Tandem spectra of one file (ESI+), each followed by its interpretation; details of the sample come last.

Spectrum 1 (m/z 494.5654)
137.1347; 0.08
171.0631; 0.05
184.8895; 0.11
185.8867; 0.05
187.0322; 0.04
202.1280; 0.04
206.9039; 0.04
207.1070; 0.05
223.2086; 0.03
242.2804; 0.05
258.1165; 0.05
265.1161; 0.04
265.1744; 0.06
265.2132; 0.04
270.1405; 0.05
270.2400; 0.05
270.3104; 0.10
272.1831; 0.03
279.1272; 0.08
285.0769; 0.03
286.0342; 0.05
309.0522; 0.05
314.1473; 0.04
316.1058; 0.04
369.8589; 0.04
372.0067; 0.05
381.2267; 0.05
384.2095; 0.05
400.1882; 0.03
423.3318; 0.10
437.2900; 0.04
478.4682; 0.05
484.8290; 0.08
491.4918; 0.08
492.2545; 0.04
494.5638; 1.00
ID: Ion formula probably C34H72N+. It comes off at 10.2 min.

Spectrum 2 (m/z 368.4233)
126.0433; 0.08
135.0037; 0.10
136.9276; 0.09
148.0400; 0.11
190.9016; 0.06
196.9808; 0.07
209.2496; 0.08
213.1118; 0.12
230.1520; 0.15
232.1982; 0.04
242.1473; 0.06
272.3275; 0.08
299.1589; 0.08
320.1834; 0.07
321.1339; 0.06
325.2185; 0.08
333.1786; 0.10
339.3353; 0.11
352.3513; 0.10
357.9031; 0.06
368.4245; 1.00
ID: Ion formula probably C25H54N+. This scan alone may not settle the call. It comes off at 9.8 min.

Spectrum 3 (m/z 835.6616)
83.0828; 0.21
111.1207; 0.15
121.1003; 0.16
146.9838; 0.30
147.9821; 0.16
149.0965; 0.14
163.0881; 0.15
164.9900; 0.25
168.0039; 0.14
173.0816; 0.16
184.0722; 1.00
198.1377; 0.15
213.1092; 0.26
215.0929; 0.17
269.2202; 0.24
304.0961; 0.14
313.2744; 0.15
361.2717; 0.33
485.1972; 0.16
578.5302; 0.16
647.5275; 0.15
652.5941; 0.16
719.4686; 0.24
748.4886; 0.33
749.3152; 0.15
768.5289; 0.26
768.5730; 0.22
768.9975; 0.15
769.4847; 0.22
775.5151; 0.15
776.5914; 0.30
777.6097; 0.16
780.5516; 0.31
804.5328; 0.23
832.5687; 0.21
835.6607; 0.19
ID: Neutral losses: C3H9N to 776.5914. Low-mass fragments fit 149.0965 C10H13O+. Formula: undetermined. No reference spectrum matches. It comes off at 9.8 min.

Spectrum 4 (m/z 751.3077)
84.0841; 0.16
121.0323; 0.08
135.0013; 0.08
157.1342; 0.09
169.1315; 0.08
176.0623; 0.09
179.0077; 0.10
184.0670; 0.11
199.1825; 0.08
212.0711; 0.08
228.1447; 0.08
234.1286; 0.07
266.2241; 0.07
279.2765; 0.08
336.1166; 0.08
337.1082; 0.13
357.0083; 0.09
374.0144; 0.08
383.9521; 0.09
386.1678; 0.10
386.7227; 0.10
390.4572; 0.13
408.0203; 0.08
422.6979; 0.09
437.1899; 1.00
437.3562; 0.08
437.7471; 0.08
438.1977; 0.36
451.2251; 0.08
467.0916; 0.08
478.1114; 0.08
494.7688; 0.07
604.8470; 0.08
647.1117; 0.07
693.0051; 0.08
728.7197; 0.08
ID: Low-mass fragments fit 157.1342 C8H17N2O+. Ranked ion formulas (unconfirmed): C40H51N2O8S2+, score 0.12. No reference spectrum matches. It comes off at 5.9 min.

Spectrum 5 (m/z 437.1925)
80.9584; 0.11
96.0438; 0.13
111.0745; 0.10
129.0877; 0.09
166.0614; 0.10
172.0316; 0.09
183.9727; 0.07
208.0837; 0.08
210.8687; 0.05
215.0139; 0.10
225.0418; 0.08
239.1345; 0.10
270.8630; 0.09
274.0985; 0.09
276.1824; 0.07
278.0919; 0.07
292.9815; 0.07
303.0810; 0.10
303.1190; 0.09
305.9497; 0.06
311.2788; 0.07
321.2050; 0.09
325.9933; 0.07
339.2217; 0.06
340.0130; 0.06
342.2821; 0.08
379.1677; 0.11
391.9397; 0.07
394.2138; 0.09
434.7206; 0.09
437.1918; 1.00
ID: Ion formula probably C24H30NaO6+. This scan alone may not settle the call. It comes off at 5.8 min.

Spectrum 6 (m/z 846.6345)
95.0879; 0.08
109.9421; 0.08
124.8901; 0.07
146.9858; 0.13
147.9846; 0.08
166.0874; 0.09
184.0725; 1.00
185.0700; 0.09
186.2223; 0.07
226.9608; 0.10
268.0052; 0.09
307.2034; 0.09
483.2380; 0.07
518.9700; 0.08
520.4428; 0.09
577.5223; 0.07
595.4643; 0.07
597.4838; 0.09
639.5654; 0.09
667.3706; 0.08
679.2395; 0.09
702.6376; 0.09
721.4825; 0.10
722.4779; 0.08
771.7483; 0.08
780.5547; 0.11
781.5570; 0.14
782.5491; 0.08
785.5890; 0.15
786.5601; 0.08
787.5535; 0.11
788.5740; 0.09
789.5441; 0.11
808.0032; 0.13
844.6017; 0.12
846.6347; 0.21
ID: Ion formula probably C50H89NO7P+. This scan alone may not settle the call. It comes off at 9.3 min.
Annotated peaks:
166.0874: C9H12NO2+
186.2223: C12H28N+
702.6376: C45H84NO4+
785.5890: C48H82O6P+ (loss of C2H7NO)
846.6347: precursor

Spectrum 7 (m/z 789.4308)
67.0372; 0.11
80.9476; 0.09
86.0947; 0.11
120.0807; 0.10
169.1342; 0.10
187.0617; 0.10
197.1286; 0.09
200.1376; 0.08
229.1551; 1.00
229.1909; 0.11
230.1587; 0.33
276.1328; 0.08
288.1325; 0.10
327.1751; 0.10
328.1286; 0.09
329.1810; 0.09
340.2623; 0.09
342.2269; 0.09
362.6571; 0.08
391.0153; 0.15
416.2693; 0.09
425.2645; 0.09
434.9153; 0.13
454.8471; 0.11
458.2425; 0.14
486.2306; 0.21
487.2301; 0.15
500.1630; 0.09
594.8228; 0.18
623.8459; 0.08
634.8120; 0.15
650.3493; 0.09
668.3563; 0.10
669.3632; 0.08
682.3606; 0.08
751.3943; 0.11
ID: Low-mass fragments fit 169.1342 C9H17N2O+, 120.0807 C8H10N+. Formula: undetermined. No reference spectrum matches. It comes off at 4.9 min.

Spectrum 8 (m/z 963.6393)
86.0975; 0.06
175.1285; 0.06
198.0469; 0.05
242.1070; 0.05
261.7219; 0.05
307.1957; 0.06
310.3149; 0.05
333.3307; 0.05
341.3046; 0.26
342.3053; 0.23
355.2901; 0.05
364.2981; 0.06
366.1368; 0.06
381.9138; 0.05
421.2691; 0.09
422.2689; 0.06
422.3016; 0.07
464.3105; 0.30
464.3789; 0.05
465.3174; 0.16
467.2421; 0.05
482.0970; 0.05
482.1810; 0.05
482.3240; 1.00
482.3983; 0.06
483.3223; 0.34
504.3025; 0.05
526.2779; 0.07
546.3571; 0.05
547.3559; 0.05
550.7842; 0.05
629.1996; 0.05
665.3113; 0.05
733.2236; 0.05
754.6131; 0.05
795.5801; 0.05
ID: Ion formula probably C46H97N2O14P2+. This scan alone may not settle the call. It comes off at 7.3 min.
Annotated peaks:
86.0975: C5H12N+
242.1070: C8H22NO3P2+
341.3046: C21H41O3+
422.3016: C21H45NO5P+
754.6131: C44H85NO6P+

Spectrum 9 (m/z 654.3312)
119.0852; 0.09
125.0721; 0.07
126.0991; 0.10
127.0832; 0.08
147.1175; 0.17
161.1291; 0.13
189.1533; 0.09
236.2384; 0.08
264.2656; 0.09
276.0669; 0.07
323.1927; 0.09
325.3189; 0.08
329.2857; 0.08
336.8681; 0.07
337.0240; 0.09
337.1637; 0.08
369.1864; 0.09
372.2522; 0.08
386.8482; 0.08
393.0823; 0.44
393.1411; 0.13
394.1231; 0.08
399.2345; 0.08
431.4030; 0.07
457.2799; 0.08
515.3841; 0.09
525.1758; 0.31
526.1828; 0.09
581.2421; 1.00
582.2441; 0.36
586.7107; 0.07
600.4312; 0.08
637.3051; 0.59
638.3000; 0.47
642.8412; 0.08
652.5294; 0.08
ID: Ion formula probably C33H54NO8P2+. The call may need more than this one scan. It comes off at 8.6 min.
Annotated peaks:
119.0852: C9H11+
147.1175: C11H15+
236.2384: C16H30N+
276.0669: C17H10NO3+
329.2857: C23H37O+
581.2421: C29H43O8P2+ (loss of C4H11N)
637.3051: C33H51O8P2+ (loss of NH3)
638.3000: C32H50NO8P2+ (loss of CH4)

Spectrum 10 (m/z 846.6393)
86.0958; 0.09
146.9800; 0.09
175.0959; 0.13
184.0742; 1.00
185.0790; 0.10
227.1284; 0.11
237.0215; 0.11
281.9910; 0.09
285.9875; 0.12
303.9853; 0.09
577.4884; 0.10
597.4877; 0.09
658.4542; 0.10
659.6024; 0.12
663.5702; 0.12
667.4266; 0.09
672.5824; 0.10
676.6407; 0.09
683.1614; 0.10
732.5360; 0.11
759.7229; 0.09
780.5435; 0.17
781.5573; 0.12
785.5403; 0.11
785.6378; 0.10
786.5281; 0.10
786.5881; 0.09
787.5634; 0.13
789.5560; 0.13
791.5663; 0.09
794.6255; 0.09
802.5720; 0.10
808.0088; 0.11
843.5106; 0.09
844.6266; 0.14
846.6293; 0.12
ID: Neutral losses: C3H9N to 787.5634. Low-mass fragments fit 86.0958 C5H12N+. Formula: undetermined. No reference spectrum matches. It comes off at 8.7 min.

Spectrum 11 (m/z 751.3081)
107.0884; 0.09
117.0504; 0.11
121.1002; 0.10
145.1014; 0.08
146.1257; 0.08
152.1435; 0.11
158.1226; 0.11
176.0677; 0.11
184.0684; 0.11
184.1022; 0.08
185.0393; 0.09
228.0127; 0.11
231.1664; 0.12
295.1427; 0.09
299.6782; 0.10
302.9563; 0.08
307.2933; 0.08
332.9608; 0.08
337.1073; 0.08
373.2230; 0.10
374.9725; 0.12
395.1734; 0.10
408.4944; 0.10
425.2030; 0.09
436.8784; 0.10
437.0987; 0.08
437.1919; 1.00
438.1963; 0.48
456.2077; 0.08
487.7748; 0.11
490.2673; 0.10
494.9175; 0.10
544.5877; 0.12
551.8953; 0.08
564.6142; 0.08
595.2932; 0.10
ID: Low-mass fragments fit 152.1435 C10H18N+, 145.1014 C11H13+. Formula: undetermined. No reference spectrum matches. It comes off at 5.9 min.

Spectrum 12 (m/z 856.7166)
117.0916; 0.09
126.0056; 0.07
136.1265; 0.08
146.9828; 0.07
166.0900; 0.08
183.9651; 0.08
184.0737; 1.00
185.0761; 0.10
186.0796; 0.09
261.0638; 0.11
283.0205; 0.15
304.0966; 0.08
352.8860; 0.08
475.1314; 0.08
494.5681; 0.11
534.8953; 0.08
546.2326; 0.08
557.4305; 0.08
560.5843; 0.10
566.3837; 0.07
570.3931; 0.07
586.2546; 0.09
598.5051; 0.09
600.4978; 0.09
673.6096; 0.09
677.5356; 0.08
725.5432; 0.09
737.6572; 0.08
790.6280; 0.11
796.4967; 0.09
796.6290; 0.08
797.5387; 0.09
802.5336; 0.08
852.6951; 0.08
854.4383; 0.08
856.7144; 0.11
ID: A weak lead: PC O-42:2, C50H98NO7P, [M+H]+. This scan alone may not settle the call. It comes off at 9.3 min.
Annotated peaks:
117.0916: C6H13O2+
183.9651: C2H3NO7P+
494.5681: C34H72N+
557.4305: C32H62O5P+
673.6096: C44H81O4+
737.6572: C46H90O4P+
856.7144: precursor

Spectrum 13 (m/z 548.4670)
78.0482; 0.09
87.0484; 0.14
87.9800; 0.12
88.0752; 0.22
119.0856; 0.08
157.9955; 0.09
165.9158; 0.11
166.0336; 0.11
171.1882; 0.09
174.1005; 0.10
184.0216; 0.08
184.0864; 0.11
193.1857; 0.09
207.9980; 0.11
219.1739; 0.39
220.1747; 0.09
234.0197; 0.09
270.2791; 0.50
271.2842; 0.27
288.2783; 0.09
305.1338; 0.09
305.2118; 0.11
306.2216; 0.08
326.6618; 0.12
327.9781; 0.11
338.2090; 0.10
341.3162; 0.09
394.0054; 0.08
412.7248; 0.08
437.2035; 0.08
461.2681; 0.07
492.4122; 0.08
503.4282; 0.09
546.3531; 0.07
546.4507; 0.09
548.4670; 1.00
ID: Low-mass fragments fit 119.0856 C9H11+, 88.0752 C4H10NO+. Formula: undetermined. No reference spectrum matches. It comes off at 8.0 min.

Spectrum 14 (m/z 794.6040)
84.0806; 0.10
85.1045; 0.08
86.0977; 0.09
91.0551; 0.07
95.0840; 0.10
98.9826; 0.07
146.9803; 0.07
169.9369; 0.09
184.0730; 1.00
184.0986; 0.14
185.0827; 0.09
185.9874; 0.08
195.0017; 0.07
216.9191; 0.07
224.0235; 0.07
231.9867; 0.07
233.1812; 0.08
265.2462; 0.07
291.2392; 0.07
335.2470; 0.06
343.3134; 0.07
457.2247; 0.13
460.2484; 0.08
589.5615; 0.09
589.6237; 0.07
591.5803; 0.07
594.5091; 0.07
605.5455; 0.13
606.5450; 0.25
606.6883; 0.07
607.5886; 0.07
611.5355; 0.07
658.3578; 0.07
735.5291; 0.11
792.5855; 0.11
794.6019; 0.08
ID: Probably PC O-38:5, C46H84NO7P, as [M+H]+. It comes off at 10.1 min.
Annotated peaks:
84.0806: C5H10N+
91.0551: C7H7+
457.2247: C22H36NO7P+•
460.2484: C22H39NO7P+
606.5450: C38H72NO4+
735.5291: C43H76O7P+ (loss of C3H9N)
794.6019: precursor

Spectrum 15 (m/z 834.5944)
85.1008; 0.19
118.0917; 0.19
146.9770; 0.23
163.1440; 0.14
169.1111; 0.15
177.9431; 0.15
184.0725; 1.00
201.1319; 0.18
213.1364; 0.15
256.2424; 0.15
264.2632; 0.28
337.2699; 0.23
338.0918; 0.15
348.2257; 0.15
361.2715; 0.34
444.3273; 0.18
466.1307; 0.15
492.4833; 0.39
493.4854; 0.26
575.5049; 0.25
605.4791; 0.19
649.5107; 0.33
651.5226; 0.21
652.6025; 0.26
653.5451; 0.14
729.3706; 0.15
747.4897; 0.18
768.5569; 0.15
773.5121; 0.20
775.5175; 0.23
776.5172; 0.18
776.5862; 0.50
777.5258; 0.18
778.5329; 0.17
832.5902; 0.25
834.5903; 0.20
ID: Neutral losses: C4H8 to 778.5329, C3H9N to 775.5175. Low-mass fragments fit 85.1008 C6H13+. Formula: undetermined. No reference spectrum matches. It comes off at 9.6 min.

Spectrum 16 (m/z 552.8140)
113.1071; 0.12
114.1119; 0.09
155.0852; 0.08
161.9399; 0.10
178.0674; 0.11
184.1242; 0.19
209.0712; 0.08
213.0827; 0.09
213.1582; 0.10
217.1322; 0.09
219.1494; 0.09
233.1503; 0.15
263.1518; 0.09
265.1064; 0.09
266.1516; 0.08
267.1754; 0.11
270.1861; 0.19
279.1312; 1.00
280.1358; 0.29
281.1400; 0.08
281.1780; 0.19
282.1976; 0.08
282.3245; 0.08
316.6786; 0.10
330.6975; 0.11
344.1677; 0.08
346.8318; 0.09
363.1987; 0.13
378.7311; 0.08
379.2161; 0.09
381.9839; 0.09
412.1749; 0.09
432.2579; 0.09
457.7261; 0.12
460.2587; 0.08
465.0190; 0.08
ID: Low-mass fragments fit 155.0852 C12H11+, 113.1071 C6H13N2+. Formula: undetermined. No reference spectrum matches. It comes off at 3.3 min.

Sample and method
Organism: Homo sapiens
Mass spectrometer: maXis
Preparation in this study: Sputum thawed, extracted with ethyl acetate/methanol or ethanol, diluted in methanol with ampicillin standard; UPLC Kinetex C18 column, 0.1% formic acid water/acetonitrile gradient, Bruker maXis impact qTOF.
This injection: method: C18 reversed-phase, positive ESI, maXis qTOF; material: sputum
Title: Cross Sectional CF Sputum Samples
Keywords: cystic fibrosis, sputum
Accession: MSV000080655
